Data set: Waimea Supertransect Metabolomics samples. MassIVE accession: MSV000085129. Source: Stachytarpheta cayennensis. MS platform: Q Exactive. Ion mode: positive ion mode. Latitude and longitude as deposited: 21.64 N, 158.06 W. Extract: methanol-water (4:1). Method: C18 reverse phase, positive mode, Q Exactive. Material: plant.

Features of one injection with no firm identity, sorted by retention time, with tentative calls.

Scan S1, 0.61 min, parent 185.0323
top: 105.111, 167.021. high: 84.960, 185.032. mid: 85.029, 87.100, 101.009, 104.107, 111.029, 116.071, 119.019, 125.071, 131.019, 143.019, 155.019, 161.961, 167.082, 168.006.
Mass differences fit NH3 to 168.006, H2O to 167.021. No formula scored well. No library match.

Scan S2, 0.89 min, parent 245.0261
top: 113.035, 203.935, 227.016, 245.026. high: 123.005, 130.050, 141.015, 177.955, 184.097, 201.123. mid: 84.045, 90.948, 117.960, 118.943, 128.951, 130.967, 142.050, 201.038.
Mass differences fit H2O to 227.016, CO2 to 201.038. No formula scored well. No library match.

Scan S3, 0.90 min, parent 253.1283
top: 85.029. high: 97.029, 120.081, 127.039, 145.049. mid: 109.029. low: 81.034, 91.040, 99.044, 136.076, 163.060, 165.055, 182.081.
Small ions: 120.081 C8H10N+. Possible markers: 120.081 (phenylalanine immonium). No formula scored well. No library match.

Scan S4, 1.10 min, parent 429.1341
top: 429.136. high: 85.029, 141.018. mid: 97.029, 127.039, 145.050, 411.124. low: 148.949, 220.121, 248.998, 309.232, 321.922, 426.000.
Mass differences fit H2O to 411.124. Small ions: 145.050 C6H9O4+, 141.018 C6H5O4+, 127.039 C6H7O3+, 97.029 C5H5O2+, 85.029 C4H5O2+. No formula scored well. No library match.

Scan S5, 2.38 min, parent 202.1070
top: 100.040 [C4H6NO2+], 128.034 [C5H6NO3+], 156.102 [C8H14NO2+], 202.107 [precursor]. mid: 128.951, 146.045 [C5H8NO4+]. low: 81.070, 82.029 [C4H4NO+], 84.045, 88.969, 91.027, 93.071, 97.992, 120.089, 132.970, 146.961, 158.961, 160.964.
Ion C9H16NO4+, likely [M+H]+ of C9H15NO4; structure open. Estimated probability 0.83.

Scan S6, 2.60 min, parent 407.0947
top: 175.039 [C10H7O3+], 177.044, 193.050 [C10H9O4+], 195.055. high: 165.055 [C9H9O3+], 176.042, 194.053, 225.076 [C11H13O5+], 227.081. mid: 85.029 [C4H5O2+], 109.065 [C7H9O+], 123.044 [C7H7O2+], 137.060 [C8H9O2+], 147.044 [C9H7O2+], 166.058, 167.059, 226.079, 407.095 [precursor].
Best ion formula, uncertain: C17H20NaO10+. Another ion of the same compound would help confirm this. Estimated probability 0.71.

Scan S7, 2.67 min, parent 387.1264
top: 193.050 [C10H9O4+], 207.065 [C11H11O4+]. high: 165.055 [C9H9O3+], 225.076 [C11H13O5+]. mid: 109.065 [C7H9O+], 137.060 [C8H9O2+], 147.044 [C9H7O2+], 175.039 [C10H7O3+], 225.110. low: 85.029, 97.029, 109.029, 121.065 [C8H9O+], 123.044, 127.039 [C6H7O3+], 179.070, 211.060.
Best ion formula, uncertain: C17H23O10+. Estimated probability 0.79.

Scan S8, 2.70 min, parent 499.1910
top: 283.108, 301.118 [C16H17N2O4+], 319.129 [C16H19N2O5+]. high: 166.050 [C8H8NO3+]. mid: 126.091 [C7H12NO+], 152.070 [C8H10NO2+], 176.034 [C9H6NO3+], 182.045 [C8H8NO4+], 194.045 [C9H8NO4+], 271.108 [C15H15N2O3+], 289.118 [C15H17N2O4+]. low: 121.102, 124.076, 138.092, 207.065, 253.098, 272.092, 273.122.
Ion C22H31N2O11+, likely [M+H]+ of C22H30N2O11; structure open. Estimated probability 0.85.

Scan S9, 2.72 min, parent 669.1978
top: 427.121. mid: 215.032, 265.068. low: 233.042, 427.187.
Formula candidates: C28H38NaO17+ 0.38. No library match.

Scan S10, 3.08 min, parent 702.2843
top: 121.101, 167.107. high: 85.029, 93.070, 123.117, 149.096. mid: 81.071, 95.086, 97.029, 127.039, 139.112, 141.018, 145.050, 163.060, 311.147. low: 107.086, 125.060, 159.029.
Small ions: 163.060 C6H11O5+, 149.096 C10H13O+, 145.050 C6H9O4+, 141.018 C6H5O4+, 139.112 C9H15O+, 127.039 C6H7O3+, 123.117 C9H15+, 121.101 C9H13+, 97.029 C5H5O2+, 95.086 C7H11+, 93.070 C7H9+, 85.029 C4H5O2+, 81.071 C6H9+. Formula candidates: C46H40NO6+ 0.15. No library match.

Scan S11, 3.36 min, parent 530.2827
top: 83.086 [C6H11+], 157.159 [C10H21O+]. high: 85.029 [C4H5O2+], 127.039 [C6H7O3+], 141.018 [C6H5O4+], 175.169 [C10H23O2+], 191.071 [C11H11O3+], 209.081 [C11H13O4+]. mid: 81.070 [C6H9+], 97.029 [C5H5O2+], 97.102 [C7H13+], 139.111 [C9H15O+], 145.050 [C6H9O4+], 157.122 [C9H17O2+], 177.054, 195.065 [C10H11O4+], 286.129 [C13H20NO6+], 333.190.
Ion C22H44NO13+, likely [M+NH4]+ of C22H40O13; structure open. Estimated probability 0.87.

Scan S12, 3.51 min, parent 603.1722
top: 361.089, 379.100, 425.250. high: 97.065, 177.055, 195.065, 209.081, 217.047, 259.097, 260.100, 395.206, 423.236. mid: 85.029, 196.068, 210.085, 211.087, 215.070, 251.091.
Small ions: 97.065 C6H9O+. No formula scored well. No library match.

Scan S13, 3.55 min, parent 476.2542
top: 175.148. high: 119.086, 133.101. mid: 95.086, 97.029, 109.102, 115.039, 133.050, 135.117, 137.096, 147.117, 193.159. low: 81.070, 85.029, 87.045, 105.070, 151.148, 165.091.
Small ions: 147.117 C11H15+, 137.096 C9H13O+, 135.117 C10H15+, 133.101 C10H13+, 133.050 C5H9O4+, 119.086 C9H11+, 115.039 C5H7O3+, 109.102 C8H13+, 97.029 C5H5O2+, 95.086 C7H11+. Formula candidates: C28H34N3O4+ 0.44. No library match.

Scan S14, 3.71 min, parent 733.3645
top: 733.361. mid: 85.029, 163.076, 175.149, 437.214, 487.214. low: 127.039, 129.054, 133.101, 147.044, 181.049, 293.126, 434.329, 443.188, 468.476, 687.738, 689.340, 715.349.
Small ions: 133.101 C10H13+, 127.039 C6H7O3+, 85.029 C4H5O2+. No formula scored well. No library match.

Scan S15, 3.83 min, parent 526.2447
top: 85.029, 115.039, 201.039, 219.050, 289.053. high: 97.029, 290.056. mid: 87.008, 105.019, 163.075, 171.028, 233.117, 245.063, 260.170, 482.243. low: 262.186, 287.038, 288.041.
Small ions: 115.039 C5H7O3+, 105.019 C3H5O4+, 97.029 C5H5O2+, 87.008 C3H3O3+, 85.029 C4H5O2+. No formula scored well. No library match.

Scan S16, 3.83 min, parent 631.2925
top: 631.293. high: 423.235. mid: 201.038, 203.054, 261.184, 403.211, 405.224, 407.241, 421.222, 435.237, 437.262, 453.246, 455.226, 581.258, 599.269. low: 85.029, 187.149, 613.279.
No formula scored well. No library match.

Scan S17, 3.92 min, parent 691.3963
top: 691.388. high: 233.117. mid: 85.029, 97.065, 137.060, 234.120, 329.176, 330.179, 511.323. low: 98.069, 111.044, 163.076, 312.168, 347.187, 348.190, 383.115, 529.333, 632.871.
Small ions: 111.044 C6H7O2+, 97.065 C6H9O+. No formula scored well. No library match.

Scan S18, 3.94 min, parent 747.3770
top: 747.377 [precursor]. mid: 443.190 [C19H32NaO10+], 487.215 [C21H36NaO11+], 501.231 [C22H38NaO11+]. low: 81.034 [C5H5O+], 85.029 [C4H5O2+], 95.050 [C6H7O+], 107.086 [C8H11+], 119.086 [C9H11+], 121.102 [C9H13+], 147.117 [C11H15+], 157.102 [C12H13+], 193.123 [C12H17O2+], 269.137 [C12H22NaO5+], 283.152 [C13H24NaO5+], 469.206 [C21H34NaO10+], 703.352 [C32H56NaO15+], 729.366.
Ion C34H60NaO16+, likely [M+Na]+ of C34H60O16; structure open. Estimated probability 0.75.

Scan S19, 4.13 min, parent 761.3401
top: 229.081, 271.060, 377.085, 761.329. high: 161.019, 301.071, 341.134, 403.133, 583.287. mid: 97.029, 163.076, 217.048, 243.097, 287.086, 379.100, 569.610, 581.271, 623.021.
Small ions: 97.029 C5H5O2+. No formula scored well. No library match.

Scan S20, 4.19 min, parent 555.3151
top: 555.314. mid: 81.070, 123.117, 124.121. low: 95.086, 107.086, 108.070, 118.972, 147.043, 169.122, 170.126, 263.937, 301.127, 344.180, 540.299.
Small ions: 169.122 C10H17O2+, 123.117 C9H15+, 107.086 C8H11+, 95.086 C7H11+, 81.070 C6H9+. No formula scored well. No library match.

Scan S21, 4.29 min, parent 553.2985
top: 553.298 [precursor]. mid: 251.125 [C12H20NaO4+], 269.136 [C12H22NaO5+], 307.151 [C15H24NaO5+], 325.162 [C15H26NaO6+], 535.287. low: 79.055 [C6H7+], 81.034 [C5H5O+], 81.070 [C6H9+], 93.071 [C7H9+], 107.086 [C8H11+], 121.101 [C9H13+], 149.096 [C10H13O+], 163.075 [C10H11O2+], 193.123 [C12H17O2+], 225.110 [C10H18NaO4+], 281.136 [C13H22NaO5+], 509.275.
Best ion formula, uncertain: C27H46NaO10+.

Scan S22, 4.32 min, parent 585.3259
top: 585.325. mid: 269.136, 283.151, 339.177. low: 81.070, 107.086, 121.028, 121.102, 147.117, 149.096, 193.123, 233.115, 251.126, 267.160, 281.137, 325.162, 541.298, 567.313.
Small ions: 149.096 C10H13O+, 147.117 C11H15+, 121.102 C9H13+, 107.086 C8H11+, 81.070 C6H9+. Formula candidates: C28H50NaO11+ 0.33. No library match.

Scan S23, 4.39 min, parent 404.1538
top: 165.091 [C10H13O2+]. high: 95.086 [C7H11+], 137.096 [C9H13O+], 155.107 [C9H15O2+], 183.102 [C10H15O3+]. mid: 97.029 [C5H5O2+], 109.101 [C8H13+], 113.024 [C5H5O3+], 123.008, 141.018 [C6H5O4+], 143.034 [C6H7O4+], 163.076 [C10H11O2+], 169.013 [C7H5O5+], 201.112 [C10H17O4+]. low: 93.070, 95.013, 147.081 [C10H11O+], 363.046.
Ion C17H26NO10+, likely [M+NH4]+ of C17H22O10; structure open. Estimated probability 0.86.

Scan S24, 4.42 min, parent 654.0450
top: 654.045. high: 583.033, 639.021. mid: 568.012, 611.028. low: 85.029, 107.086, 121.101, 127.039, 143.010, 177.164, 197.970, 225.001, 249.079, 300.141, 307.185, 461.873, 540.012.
Small ions: 127.039 C6H7O3+, 121.101 C9H13+, 85.029 C4H5O2+. No formula scored well. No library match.

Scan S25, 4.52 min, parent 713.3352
top: 713.335 [precursor]. high: 623.302. mid: 107.086 [C8H11+], 163.076 [C10H11O2+], 309.130, 327.144 [C16H23O7+], 413.178 [C18H30NaO9+], 469.206 [C21H34NaO10+], 551.283 [C27H44NaO10+], 583.309 [C28H48NaO11+], 641.312, 667.327. low: 135.080 [C9H11O+], 190.165, 309.095 [C13H18NaO7+], 455.010, 605.302.
Ion C33H54NaO15+, likely [M+Na]+ of C33H54O15; structure open. Another ion of the same compound would help confirm this. Estimated probability 0.79.
